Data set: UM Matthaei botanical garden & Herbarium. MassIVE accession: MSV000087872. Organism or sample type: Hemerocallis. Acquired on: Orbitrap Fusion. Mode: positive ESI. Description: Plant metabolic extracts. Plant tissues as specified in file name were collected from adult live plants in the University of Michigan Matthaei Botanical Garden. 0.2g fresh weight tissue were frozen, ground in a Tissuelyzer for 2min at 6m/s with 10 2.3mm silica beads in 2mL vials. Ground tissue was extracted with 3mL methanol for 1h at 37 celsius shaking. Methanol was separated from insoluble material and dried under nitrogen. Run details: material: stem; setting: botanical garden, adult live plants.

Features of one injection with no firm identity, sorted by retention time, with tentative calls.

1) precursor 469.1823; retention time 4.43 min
strong (>30%): 191.0812 [C10H11N2O2+] 307.1284 [C15H19N2O5+] 325.1387 [C15H21N2O6+] 415.1496 [C21H23N2O7+ (3 H2O lost)]
medium (5-30%): 81.0339 [C5H5O+] 99.0444 [C5H7O2+] 109.0288 [C6H5O2+] 271.1071 [C15H15N2O3+] 289.1177 [C15H17N2O4+] 331.1288 [C17H19N2O5+] 349.1391 [C17H21N2O6+] 389.1694 [C20H25N2O6+ (CH4O4 lost)] 397.1382 [C21H21N2O6+ (H8O4 lost)] 433.1597 [C21H25N2O8+ (2 H2O lost)] 451.1709 [C21H27N2O9+ (H2O lost)]
weak (<5%): 83.0496 [C5H7O+] 103.0392 117.0547 [C5H9O3+] 175.0860 [C10H11N2O+] 289.0878 334.8058 371.1598 [C20H23N2O5+ (CH6O5 lost)]
Annotation: Best ion formula, uncertain: C21H29N2O10+.

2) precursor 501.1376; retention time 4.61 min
strong (>30%): 339.0836 [C17H16NaO6+] 501.1351 [C23H26NaO11+ (precursor)]
medium (5-30%): 185.0416 [C6H10NaO5+] 325.0313 [C15H10NaO7+] 334.7912
weak (<5%): 82.0370 226.8912 312.8410 334.8622 422.8860
Annotation: Best ion formula, uncertain: C23H26NaO11+.
Candidates for C23H26O11 [M+Na]+, with the chance of each: COc1cc(C2Cc3cccc(OC4OC(CO)C(O)C(O)C4O)c3C(=O)O2)cc(OC)c1O (0.09); COc1cc(C2Cc3cccc(O)c3C(=O)O2)cc(OC)c1OC1OC(CO)C(O)C(O)C1O (0.05); COc1cc(OC2OC(CO)C(O)C(O)C2O)cc(C(=O)C(=O)c2ccc(OC)c(OC)c2)c1 (0.04); Persicogenin 3'-glucoside, COc1cc(O)c2c(c1)OC(c1ccc(OC)c(OC3OC(CO)C(O)C(O)C3O)c1)CC2=O (0.03); not listed (0.79)

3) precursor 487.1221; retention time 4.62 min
strong (>30%): 325.0682 [C16H14NaO6+] 487.1210 [C22H24NaO11+ (precursor)]
medium (5-30%): 185.0418 [C6H10NaO5+] 333.0782 [C11H18NaO10+] 334.7939
weak (<5%): 56.9377 79.8900 102.0441 191.9687 212.0780 367.0721
Annotation: Best ion formula, uncertain: C22H24NaO11+.

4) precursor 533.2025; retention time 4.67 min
strong (>30%): 167.0701 [C9H11O3+] 175.0749 [C11H11O2+] 353.1374 [C21H21O5+]
medium (5-30%): 85.0289 [C4H5O2+] 107.0496 [C7H7O+] 161.0595 [C10H9O2+] 162.0672 187.0752 [C12H11O2+] 191.0700 [C11H11O3+] 193.0858 [C11H13O3+] 199.0762 [C13H11O2+] 201.0903 [C13H13O2+] 271.0598 [C15H11O5+] 289.0852 [C19H13O3+] 309.1112 [C19H17O4+] 321.1119 [C20H17O4+] 323.0914 [C19H15O5+] 334.7853 341.1031 [C19H17O6+] 341.1380 [C20H21O5+] 422.8830 422.9327
Annotation: Tentatively COc1cc(C2Oc3c(OC)cc(C=CCO)cc3C2COC2OC(CO)C(O)C(O)C2O)cc(OC)c1O or a related isomer (C27H34O12, [M+H-H2O]+).

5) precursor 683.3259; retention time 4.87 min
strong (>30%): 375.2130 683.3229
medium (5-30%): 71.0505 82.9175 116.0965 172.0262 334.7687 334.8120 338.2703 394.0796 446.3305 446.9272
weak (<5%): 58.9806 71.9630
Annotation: Likely formula C32H52O14 ([M+Na]+, ion C32H52NaO14+). A better scan would help confirm this.

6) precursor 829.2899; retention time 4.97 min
strong (>30%): 667.2358 [C33H40NaO13+] 829.2892 [C39H50NaO18+ (precursor)]
medium (5-30%): 82.9147 205.0467 [C9H10NaO4+] 279.0468 [C11H12NaO7+] 284.3158 334.7836 334.8244 381.1156 [C16H22NaO9+] 395.1310 [C17H24NaO9+] 422.9792 [C14H8NaO14+] 440.1436 [C22H25NaO8+•] 746.1896
weak (<5%): 68.9035 102.8696 137.0139 137.8284 323.3453 508.4811
Annotation: Best ion formula, uncertain: C39H50NaO18+. A better scan would help confirm this.
Candidates for C39H50O18 [M+Na]+, with the chance of each: COc1cc(C2OCC3C(c4cc(OC)c(OC(CO)C(O)c5cc(OC)c(OC6OC(CO)C(O)C(O)C6O)c(OC)c5)c(OC)c4)OCC23)cc(OC)c1O (0.06); COc1cc(C(O)C(COC2OC(CO)C(O)C(O)C2O)Oc2c(OC)cc(C3OCC4C(c5cc(OC)c(O)c(OC)c5)OCC34)cc2OC)cc(OC)c1O (in silico) (0.03); COc1ccc(-c2oc3c(CC=C(C)C)c(OC4OC(CO)C(O)C(O)C4O)cc(O)c3c(=O)c2OC2CC(C)C(O)C(O)C2OC2OCC(O)C(O)C2O)cc1 (0.03); not listed (0.88)

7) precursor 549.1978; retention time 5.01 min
strong (>30%): 167.0700 [C9H11O3+] 191.0702 [C11H11O3+] 217.0858 [C13H13O3+] 319.0964 337.1064 [C20H17O5+] 339.1227 [C20H19O5+] 351.1224 [C21H19O5+] 357.1328 [C20H21O6+] 369.1321 [C21H21O6+]
medium (5-30%): 85.0287 [C4H5O2+] 193.0857 [C11H13O3+] 195.0650 [C10H11O4+] 203.0700 [C12H11O3+] 215.0700 [C13H11O3+] 279.1019 [C18H15O3+] 289.0857 [C19H13O3+] 305.0799 307.0959 [C19H15O4+] 321.1120 [C20H17O4+] 327.1229 [C19H19O5+] 353.1388 [C21H21O5+] 387.1436 [C21H23O7+]
Annotation: Tentatively COc1cc(C2Oc3c(OC)cc(C=CC=O)cc3C2COC2OC(CO)C(O)C(O)C2O)cc(OC)c1O or a related isomer (C27H32O12, [M+H]+). Class: 2-arylbenzofuran flavonoids.
Candidates for C27H32O12 [M+H]+, with the chance of each: COc1cc(C2Oc3c(OC)cc(C=CC=O)cc3C2COC2OC(CO)C(O)C(O)C2O)cc(OC)c1O (0.27); not listed (0.73)

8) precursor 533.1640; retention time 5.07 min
strong (>30%): 271.0594 317.0834 [C11H18NaO9+] 533.1623 [C24H30NaO12+ (precursor)]
medium (5-30%): 239.0683 [C13H12NaO3+] 334.8163
weak (<5%): 56.0006 71.8794 76.0702 125.1379 314.7928 334.7776 334.8985 491.1513 [C22H28NaO11+ (C2H2O lost)]
Annotation: Tentatively CC(=O)c1c(C)cc2cccc(OC3OC(COC4OCC(O)C(O)C4O)C(O)C(O)C3O)c2c1O or a related isomer (C24H30O12, [M+Na]+).
Candidates for C24H30O12 [M+Na]+, with the chance of each: CC(=O)c1c(C)cc2cccc(OC3OC(COC4OCC(O)C(O)C4O)C(O)C(O)C3O)c2c1O (0.19); not listed (0.81)
